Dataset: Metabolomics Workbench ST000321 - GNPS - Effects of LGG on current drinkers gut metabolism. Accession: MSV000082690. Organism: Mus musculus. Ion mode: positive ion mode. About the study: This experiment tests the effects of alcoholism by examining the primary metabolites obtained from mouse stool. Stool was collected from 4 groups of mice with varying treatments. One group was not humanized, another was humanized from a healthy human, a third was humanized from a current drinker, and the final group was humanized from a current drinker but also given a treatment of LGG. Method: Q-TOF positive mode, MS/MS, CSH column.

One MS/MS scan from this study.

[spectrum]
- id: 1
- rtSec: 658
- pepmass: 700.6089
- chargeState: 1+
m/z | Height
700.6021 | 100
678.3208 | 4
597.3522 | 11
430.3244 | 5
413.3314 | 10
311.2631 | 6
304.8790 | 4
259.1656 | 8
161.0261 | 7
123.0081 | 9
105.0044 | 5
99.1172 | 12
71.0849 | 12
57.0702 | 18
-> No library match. Formula: undetermined. Low-mass fragments fit 99.1172 C7H15+, 71.0849 C5H11+, 57.0702 C4H9+.
